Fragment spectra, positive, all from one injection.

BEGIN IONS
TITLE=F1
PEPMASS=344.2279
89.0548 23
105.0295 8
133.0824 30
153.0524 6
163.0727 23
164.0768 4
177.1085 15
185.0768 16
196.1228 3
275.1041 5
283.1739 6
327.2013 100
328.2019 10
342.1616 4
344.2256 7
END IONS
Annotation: Tentative composition C14H34NO8+. Another ion of the same compound would help confirm this. Some main peaks are unassigned, so the spectrum may be mixed. It comes off at 2.3 min.

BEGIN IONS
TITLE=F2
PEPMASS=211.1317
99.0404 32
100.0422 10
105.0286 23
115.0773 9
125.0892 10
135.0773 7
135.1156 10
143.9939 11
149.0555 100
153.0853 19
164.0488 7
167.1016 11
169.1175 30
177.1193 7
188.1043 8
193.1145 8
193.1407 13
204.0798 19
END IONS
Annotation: The ion is C12H19O3+. A better scan would help confirm this. Some main peaks are unassigned, so the spectrum may be mixed. It comes off at 2.3 min.

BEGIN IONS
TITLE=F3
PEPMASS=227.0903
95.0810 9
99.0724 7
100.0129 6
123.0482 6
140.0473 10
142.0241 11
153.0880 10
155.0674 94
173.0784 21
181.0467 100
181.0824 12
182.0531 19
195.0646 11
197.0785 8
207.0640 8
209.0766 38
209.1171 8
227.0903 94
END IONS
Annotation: Likely formula C11H14O5 ([M+H]+, ion C11H15O5+). Some main peaks are unassigned, so the spectrum may be mixed. It comes off at 2.4 min.

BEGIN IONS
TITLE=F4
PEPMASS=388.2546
89.0539 14
123.0769 6
133.0564 3
133.0824 40
135.1145 5
149.0945 4
165.1203 4
177.1083 23
207.1349 23 C13H19O2+ loss of C3H19NO7
208.1424 7
221.1416 7
244.0715 4
283.1672 5
327.2021 6 C14H31O8+ loss of C2H7NO
341.1295 4
371.2271 100 C16H35O9+ loss of NH3
372.2266 14
388.2533 18 precursor
END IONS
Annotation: Tentative composition C16H38NO9+. Another ion of the same compound would help confirm this. It comes off at 2.4 min.

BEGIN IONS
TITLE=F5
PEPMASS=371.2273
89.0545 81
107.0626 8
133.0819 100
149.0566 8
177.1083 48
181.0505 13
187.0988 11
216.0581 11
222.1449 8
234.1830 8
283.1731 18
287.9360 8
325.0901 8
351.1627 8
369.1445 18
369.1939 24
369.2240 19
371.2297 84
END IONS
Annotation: Tentative composition C16H35O9+. A better scan would help confirm this. Some main peaks are unassigned, so the spectrum may be mixed. It comes off at 2.4 min.

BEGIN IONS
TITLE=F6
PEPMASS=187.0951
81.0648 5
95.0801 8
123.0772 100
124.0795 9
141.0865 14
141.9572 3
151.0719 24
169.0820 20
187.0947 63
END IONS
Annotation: The ion is C9H15O4+. A better scan would help confirm this. It comes off at 2.4 min.

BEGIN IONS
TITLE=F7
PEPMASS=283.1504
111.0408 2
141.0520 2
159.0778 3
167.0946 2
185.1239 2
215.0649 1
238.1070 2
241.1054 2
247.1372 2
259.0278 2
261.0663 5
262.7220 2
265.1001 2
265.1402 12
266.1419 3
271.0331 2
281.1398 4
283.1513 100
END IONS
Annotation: Tentative composition C13H24NaO5+. A better scan would help confirm this. It comes off at 2.4 min.

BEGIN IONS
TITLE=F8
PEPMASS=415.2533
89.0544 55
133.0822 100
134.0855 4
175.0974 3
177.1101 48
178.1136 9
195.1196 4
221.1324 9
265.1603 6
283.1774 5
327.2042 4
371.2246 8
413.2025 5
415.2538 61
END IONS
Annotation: The ion is C18H39O10+. A better scan would help confirm this. Some main peaks are unassigned, so the spectrum may be mixed. It comes off at 2.4 min.

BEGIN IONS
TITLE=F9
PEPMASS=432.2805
89.0548 24
91.0710 5
133.0824 43
134.0898 6
177.1102 20 C8H17O4+
221.1362 6 C10H21O5+
222.1389 4
233.0766 9
239.1469 3
309.1910 6
327.1993 3
336.0698 3
415.2540 100 C18H39O10+ loss of NH3
416.2571 16
418.2728 4
432.2800 32 precursor
END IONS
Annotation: Tentatively Nonaethylene glycol, OCCOCCOCCOCCOCCOCCOCCOCCOCCO (C18H38O10, [M+NH4]+). Another ion of the same compound would help confirm this. It comes off at 2.5 min.

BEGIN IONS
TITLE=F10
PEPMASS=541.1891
234.0879 3
267.1557 3
281.1301 12
282.1432 3
283.1481 17
284.1517 4
297.1678 3
307.1127 3 C14H20NaO6+
311.1489 3 C16H23O6+
329.0856 5
337.1050 4 C20H17O5+
347.1469 9
348.1517 5
479.1897 7 C22H32NaO10+ loss of CH2O3
510.1732 4
539.1890 7
539.2477 3
541.1899 100 precursor
END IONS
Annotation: Likely formula C23H34O13 ([M+Na]+, ion C23H34NaO13+). Another ion of the same compound would help confirm this. It comes off at 2.5 min.

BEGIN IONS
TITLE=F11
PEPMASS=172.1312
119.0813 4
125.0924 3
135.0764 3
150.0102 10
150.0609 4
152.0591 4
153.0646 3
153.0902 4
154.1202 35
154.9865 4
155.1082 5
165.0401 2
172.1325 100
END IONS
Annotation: The ion is C9H18NO2+. A better scan would help confirm this. It comes off at 2.5 min.

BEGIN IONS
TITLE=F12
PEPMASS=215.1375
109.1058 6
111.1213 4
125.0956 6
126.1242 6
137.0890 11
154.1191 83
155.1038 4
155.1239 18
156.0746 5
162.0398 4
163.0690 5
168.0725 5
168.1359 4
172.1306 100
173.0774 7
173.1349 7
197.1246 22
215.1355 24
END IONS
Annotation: The ion is C10H19N2O3+. A better scan would help confirm this. It comes off at 2.5 min.

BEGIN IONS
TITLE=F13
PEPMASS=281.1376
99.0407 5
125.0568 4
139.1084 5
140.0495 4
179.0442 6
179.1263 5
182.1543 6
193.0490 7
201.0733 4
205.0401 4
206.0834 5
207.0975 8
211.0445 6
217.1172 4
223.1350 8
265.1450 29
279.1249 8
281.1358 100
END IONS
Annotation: Tentative composition C15H21O5+. A better scan would help confirm this. It comes off at 2.5 min.

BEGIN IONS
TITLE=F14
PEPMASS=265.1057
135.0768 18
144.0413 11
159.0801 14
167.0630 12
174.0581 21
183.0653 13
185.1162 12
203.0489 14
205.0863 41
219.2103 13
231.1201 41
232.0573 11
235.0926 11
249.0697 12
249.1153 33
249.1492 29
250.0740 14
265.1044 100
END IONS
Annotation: The ion is C14H17O5+. A better scan would help confirm this. It comes off at 2.5 min.

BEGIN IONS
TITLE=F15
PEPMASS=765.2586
145.1006 3 C11H13+
199.0551 3
219.1090 3
235.1539 4 C11H23O5+
249.1085 3
249.1501 3 C15H21O3+
363.0475 4
372.9572 5
407.2576 3
409.1046 4
447.4996 4
598.6790 3
603.2092 6
609.0825 4
719.9687 4
723.8666 6
741.4618 3
765.2590 100 precursor
END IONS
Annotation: Tentative composition C34H46NaO18+. A better scan would help confirm this. It comes off at 2.5 min.

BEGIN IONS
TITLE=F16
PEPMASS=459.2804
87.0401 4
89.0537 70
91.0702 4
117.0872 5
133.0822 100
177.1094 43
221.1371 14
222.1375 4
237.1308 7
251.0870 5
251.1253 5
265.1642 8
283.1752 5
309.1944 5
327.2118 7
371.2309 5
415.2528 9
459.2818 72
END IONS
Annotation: The ion is C20H43O11+. Some main peaks are unassigned, so the spectrum may be mixed. It comes off at 2.5 min.

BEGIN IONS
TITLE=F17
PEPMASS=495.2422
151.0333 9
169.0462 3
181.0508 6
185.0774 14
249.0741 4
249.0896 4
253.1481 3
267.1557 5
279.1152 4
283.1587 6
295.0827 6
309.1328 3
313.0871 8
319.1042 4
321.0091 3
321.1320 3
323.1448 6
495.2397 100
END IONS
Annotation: Tentative composition C22H39O12+. A better scan would help confirm this. It comes off at 2.5 min.

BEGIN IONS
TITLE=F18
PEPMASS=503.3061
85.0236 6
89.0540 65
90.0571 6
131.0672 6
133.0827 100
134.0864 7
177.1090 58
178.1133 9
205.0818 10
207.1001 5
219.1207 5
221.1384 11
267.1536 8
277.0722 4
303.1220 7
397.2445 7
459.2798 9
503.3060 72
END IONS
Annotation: The ion is C22H47O12+. A better scan would help confirm this. Some main peaks are unassigned, so the spectrum may be mixed. It comes off at 2.5 min.

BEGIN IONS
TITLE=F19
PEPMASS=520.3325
89.0547 31
131.0667 7
133.0825 48
134.0812 5
177.1104 38 C8H17O4+ (piece *CCOCCOCCOCCO)
221.1355 9 C10H21O5+ (piece *CCOCCOCCOCCOCCO)
222.1442 6
265.1658 5
267.1571 8 C15H23O4+
277.0638 8
277.1036 5 C15H17O5+
283.1815 4
307.1578 5
309.1919 11
415.2450 5
503.3058 100 C22H47O12+ loss of NH3
504.3080 19
520.3320 62 precursor
END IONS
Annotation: [M+NH4]+ of C22H46O12, probably undecaethylene glycol, OCCOCCOCCOCCOCCOCCOCCOCCOCCOCCOCCO. Likely class: Organooxygen compounds. It comes off at 2.6 min.
Chance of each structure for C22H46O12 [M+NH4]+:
- undecaethylene glycol, OCCOCCOCCOCCOCCOCCOCCOCCOCCOCCOCCO: 0.82
- other: 0.18

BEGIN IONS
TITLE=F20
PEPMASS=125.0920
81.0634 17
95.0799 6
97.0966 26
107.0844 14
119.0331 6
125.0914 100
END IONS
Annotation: Losses from the precursor: CO to 97.0966, CH2O to 95.0799. Formula: undetermined. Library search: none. It comes off at 2.6 min.

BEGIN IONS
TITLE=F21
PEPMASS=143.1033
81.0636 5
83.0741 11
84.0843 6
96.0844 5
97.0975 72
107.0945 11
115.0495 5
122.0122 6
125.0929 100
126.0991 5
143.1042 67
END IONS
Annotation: Losses from the precursor: H2O to 125.0929, CH2O2 to 97.0975. Formula: undetermined. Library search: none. It comes off at 2.6 min.

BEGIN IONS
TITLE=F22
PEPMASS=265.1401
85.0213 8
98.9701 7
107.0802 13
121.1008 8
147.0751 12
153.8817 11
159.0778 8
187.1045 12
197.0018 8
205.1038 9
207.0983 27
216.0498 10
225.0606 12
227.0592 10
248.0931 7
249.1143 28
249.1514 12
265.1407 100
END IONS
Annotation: Tentative composition C15H21O4+. A better scan would help confirm this. It comes off at 2.6 min.

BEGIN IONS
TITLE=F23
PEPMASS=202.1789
121.0952 5
131.0510 7
137.0723 8
141.0659 5
143.1045 100 C8H15O2+ loss of C3H9N
144.1005 7 C7H14NO2+ loss of C4H10
147.0729 5
149.0893 7
155.1020 7
163.0274 9
166.1388 7
169.0847 5
171.0478 8
182.0874 6
183.0967 5
183.1412 6
187.9534 8
202.1794 63 precursor
END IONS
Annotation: The ion is C11H24NO2+. A better scan would help confirm this. It comes off at 2.6 min.
Chance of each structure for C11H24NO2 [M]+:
- Hexanoylcholine, CCCCCC(=O)OCC[N+](C)(C)C: 0.08
- 2-(2,3-dimethylbutanoyloxy)ethyl-trimethylazanium, CC(C)C(C)C(=O)OCC[N+](C)(C)C: 0.03
- other: 0.89

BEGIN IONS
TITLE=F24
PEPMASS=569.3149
156.0089 5
249.1121 5 C14H17O4+
250.1128 1
267.1211 1
285.0200 21
286.0215 2
287.0176 6
288.0263 1
440.1526 1
569.3144 100 precursor
END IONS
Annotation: [M+Na]+ of C24H50O13, probably dodecaethylene glycol, OCCOCCOCCOCCOCCOCCOCCOCCOCCOCCOCCOCCO. Another ion of the same compound would help confirm this. It comes off at 2.6 min.

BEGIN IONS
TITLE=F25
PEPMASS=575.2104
156.0098 5
157.0131 2
158.0049 2
249.1098 3
265.1467 2
285.0177 6
286.0282 2
287.0174 11
288.0174 2
337.1031 5 C18H18NaO5+
338.1050 2
365.1342 3 C20H22NaO5+
495.1601 2
506.1714 2
506.6875 2
572.3256 3
572.7144 3
575.2094 100 precursor
END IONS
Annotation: Tentative composition C27H36NaO12+. A better scan would help confirm this. It comes off at 2.6 min.

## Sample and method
Organism: Homo sapiens
Mass spectrometer: maXis
Clinical group: healthy
Material: skin
Study: DrugMetabolism
Tags: fecal, urine, skin, healthy subjects, drug metabolism
